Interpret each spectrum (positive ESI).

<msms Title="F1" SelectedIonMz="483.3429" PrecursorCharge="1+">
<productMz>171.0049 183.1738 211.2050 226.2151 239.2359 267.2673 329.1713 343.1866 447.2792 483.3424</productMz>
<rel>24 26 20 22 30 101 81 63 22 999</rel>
<ion>"" "C12H23O+" "C14H27O+" "" "C16H31O+" "C18H35O+" "C18H26NaO4+" "C19H28NaO4+" "" "C29H48NaO4+ precursor"</ion>
</msms>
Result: Best ion formula, uncertain: C29H48NaO4+. Confidence 0.62. Retention time: 48.4 min.
Candidates for C29H48O4 [M+Na]+, with the chance of each: Lexacalcitol, C=C1C(=CC=C2CCCC3(C)C2CCC3C(C)OCCCC(O)(CC)CC)CC(O)CC1O: 7% | 1-O-decyl 2-O-undecyl benzene-1,2-dicarboxylate, CCCCCCCCCCCOC(=O)c1ccccc1C(=O)OCCCCCCCCCC: 4% | other: 89%

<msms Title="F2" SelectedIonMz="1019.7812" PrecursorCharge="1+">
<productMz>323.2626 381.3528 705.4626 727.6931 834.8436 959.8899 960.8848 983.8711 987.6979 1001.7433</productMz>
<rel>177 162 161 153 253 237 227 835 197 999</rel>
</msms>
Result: Best ion formula, uncertain: C59H107N2O11+. This ion alone may not settle the call. Retention time: 49.2 min.

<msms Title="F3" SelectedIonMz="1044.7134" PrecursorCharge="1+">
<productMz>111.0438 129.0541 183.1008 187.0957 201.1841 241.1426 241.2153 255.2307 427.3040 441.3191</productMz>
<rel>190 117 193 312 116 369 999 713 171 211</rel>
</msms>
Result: Fragments with one fitting formula: 129.0541 C6H9O3+, 111.0438 C6H7O2+. Retention time: 51.0 min.

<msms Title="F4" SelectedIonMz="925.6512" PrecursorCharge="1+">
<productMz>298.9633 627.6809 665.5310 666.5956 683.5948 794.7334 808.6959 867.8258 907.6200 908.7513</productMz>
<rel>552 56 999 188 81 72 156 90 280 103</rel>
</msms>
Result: Best ion formula, uncertain: C60H85N4O4+. This ion alone may not settle the call. Retention time: 51.1 min.

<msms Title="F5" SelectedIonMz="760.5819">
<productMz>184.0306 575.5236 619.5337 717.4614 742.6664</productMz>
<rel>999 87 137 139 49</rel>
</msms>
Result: Best ion formula, uncertain: C42H83NO8P+. A better scan would help confirm this. Confidence 0.87. Retention time: 51.3 min.

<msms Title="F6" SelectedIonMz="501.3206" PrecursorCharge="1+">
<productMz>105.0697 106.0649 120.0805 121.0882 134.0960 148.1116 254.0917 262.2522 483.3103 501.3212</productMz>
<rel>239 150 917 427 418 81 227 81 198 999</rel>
<ion>"C8H9+" "C7H8N+" "C8H10N+" "C8H11N+•" "C9H12N+" "C10H14N+" "C14H12N3O2+" "C18H32N+" "C31H39N4O+" "C31H41N4O2+ precursor"</ion>
</msms>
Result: Best ion formula, uncertain: C31H41N4O2+. Confidence 0.60. Retention time: 53.2 min.

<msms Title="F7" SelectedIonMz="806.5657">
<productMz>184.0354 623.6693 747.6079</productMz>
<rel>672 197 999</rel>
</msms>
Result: Best ion formula, uncertain: C46H81NO8P+. Retention time: 53.5 min.

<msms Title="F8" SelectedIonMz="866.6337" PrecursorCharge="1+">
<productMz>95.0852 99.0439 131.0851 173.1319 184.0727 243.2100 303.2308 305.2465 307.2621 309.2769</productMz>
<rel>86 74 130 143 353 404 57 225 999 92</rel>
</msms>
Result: Fragments with one fitting formula: 173.1319 C13H17+, 131.0851 C10H11+, 99.0439 C5H7O2+, 95.0852 C7H11+. Retention time: 54.2 min.

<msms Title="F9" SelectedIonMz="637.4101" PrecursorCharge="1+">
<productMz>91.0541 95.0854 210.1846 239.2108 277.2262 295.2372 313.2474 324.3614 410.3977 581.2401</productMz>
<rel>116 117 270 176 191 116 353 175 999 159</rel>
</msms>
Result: Fragments with one fitting formula: 95.0854 C7H11+, 91.0541 C7H7+. Retention time: 54.5 min.

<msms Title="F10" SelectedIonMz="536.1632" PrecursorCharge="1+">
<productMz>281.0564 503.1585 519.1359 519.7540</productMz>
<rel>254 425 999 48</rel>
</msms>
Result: Reads as siloxane background ion. A better scan would help confirm this. Confidence 0.93. Retention time: 54.7 min.

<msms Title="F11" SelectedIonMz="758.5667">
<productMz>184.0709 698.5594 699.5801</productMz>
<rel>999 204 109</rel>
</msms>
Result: Ion formula C42H81NO8P+; adduct and structure open. Retention time: 55.4 min.

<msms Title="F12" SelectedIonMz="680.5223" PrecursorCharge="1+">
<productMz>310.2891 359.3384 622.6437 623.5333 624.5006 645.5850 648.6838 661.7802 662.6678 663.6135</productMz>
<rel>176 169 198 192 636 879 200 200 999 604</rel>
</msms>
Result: Reads as inorganic or metal-containing ion. Confidence 0.65. Retention time: 56.9 min.

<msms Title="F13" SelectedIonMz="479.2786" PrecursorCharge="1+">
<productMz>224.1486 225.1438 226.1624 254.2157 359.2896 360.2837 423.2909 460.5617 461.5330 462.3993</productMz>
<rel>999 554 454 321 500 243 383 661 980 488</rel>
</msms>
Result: Ion formula C31H35N4O+; adduct and structure open. A better scan would help confirm this. Retention time: 57.0 min.

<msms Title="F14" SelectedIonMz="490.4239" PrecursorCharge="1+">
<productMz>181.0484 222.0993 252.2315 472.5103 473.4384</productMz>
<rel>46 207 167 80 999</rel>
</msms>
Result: Best ion formula, uncertain: C31H56NO3+. Some main peaks are unassigned, so the spectrum may be mixed. Retention time: 57.3 min.

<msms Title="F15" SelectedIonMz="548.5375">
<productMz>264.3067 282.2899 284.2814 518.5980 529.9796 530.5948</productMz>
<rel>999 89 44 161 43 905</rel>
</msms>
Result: Ion formula C36H70NO2+; adduct and structure open. A better scan would help confirm this. Some main peaks are unassigned, so the spectrum may be mixed. Retention time: 58.5 min.

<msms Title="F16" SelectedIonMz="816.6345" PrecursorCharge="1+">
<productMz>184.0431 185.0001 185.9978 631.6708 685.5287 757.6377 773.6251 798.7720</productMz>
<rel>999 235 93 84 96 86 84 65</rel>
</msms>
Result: Best ion formula, uncertain: C46H89NO8P+. What was isolated is the M+2 isotope of that ion. Confidence 0.55. Retention time: 59.0 min.

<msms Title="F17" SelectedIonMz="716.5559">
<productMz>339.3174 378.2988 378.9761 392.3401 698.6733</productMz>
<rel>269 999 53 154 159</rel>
<ion>"" "C23H40NO3+" "" "" ""</ion>
</msms>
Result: C40H79NO7P+; most likely C40H78NO7P as [M+H]+. No structure assigned. Likely class: Glycerophospholipids. A better scan would help confirm this. Confidence 0.92. Retention time: 59.1 min.

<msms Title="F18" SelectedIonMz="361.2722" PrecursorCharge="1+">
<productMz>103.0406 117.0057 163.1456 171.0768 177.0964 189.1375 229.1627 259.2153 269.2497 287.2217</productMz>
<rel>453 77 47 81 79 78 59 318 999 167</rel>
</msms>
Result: Ion formula C23H37O3+; adduct and structure open. A better scan would help confirm this. Retention time: 59.7 min.

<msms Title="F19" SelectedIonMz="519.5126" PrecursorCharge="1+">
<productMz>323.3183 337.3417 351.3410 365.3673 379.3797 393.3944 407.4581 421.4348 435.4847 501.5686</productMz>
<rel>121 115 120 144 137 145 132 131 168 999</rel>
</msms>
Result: Best ion formula, uncertain: C35H67O2+. A better scan would help confirm this. Some main peaks are unassigned, so the spectrum may be mixed. Retention time: 60.0 min.

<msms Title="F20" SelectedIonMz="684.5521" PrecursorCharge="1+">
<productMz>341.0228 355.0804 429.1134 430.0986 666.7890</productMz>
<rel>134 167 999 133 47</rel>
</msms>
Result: Reads as siloxane background ion. A better scan would help confirm this. Confidence 0.93. Retention time: 60.4 min.

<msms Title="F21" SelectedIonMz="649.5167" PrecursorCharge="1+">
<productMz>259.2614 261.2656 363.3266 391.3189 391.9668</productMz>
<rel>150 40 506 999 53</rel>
<ion>"C16H35O2+" "" "" "" ""</ion>
</msms>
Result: Best ion formula, uncertain: C41H70NaO4+. This ion alone may not settle the call. Confidence 0.58. Retention time: 61.4 min.

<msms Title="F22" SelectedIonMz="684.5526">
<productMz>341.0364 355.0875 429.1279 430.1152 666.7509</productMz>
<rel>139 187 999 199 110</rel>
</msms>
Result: Best ion formula, uncertain: C41H75NNaO5+. This ion alone may not settle the call. Some main peaks are unassigned, so the spectrum may be mixed. Retention time: 61.4 min.

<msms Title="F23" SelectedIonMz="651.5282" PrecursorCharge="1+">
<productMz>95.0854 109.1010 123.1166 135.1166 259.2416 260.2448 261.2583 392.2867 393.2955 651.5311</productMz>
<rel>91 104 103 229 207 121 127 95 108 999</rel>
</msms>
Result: Fragments with one fitting formula: 135.1166 C10H15+, 123.1166 C9H15+, 109.1010 C8H13+, 95.0854 C7H11+. Retention time: 61.6 min.

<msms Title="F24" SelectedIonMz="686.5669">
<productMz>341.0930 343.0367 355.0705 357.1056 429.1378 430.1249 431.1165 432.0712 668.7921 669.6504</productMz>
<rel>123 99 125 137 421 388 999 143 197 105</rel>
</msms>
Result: Ion formula C43H76NO5+; adduct and structure open. A better scan would help confirm this. Some main peaks are unassigned, so the spectrum may be mixed. Retention time: 61.8 min.

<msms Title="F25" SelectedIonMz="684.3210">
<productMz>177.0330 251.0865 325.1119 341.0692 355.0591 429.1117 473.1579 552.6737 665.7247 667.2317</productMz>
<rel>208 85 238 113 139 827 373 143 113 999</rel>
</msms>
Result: Reads as siloxane background ion. A better scan would help confirm this. Confidence 0.93. Retention time: 62.5 min.

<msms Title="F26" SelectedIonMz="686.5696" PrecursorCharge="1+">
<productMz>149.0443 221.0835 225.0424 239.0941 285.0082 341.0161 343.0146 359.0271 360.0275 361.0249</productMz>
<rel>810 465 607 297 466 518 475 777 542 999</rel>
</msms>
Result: Fragments with one fitting formula: 149.0443 C5H9O5+. Retention time: 62.8 min.

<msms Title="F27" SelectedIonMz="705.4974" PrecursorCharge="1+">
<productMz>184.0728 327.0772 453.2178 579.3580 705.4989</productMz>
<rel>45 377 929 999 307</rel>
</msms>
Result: Formula candidates: C45H70O4P+ 0.22. Retention time: 63.3 min.

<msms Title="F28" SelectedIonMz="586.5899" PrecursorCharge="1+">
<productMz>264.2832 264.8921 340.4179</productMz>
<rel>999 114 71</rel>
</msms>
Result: Best ion formula, uncertain: C40H76NO+. A better scan would help confirm this. Retention time: 63.6 min.

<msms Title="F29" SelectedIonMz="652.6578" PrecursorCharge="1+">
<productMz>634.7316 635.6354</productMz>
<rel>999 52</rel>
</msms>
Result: Ion formula C42H86NO3+; adduct and structure open. A better scan would help confirm this. Some main peaks are unassigned, so the spectrum may be mixed. Retention time: 63.9 min.

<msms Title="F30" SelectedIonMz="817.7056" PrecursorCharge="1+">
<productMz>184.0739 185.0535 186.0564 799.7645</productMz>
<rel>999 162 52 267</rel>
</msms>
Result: Best ion formula, uncertain: C47H96N2O6P+. What was isolated is the M+2 isotope of that ion. Retention time: 64.3 min.

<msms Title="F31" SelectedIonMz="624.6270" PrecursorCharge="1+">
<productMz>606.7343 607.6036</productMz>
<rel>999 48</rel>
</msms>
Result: Ion formula C40H82NO3+; adduct and structure open. A better scan would help confirm this. Some main peaks are unassigned, so the spectrum may be mixed. Retention time: 64.3 min.

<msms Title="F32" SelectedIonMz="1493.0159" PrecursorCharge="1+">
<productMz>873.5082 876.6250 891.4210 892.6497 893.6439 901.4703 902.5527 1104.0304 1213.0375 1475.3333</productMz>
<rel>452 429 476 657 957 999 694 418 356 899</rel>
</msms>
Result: Best ion formula, uncertain: C83H148NO17P2+. Some main peaks are unassigned, so the spectrum may be mixed. Retention time: 65.2 min.

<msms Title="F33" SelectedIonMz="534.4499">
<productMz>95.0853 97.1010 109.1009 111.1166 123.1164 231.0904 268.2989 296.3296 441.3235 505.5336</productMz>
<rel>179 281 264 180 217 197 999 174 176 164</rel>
<ion>"C7H11+" "C7H13+" "C8H13+" "C8H15+" "C9H15+" "" "C18H38N+" "C20H42N+" "" ""</ion>
</msms>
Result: Best ion formula, uncertain: C33H60NO4+. Confidence 0.63. Retention time: 65.2 min.

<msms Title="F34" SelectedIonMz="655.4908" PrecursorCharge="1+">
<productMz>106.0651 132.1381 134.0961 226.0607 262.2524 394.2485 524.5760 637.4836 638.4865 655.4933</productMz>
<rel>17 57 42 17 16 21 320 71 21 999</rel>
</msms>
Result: Fragments with one fitting formula: 134.0961 C9H12N+, 132.1381 C7H18NO+, 106.0651 C7H8N+. Retention time: 65.6 min.

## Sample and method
Species: Homo sapiens
Instrument: LTQ Orbitrap Velos
Run details: material: primary lung fibroblasts; treatment: icMERS-CoV infection; time: 0 h; method: lipidomics LC-MS/MS, HSST3 column, positive mode
Study: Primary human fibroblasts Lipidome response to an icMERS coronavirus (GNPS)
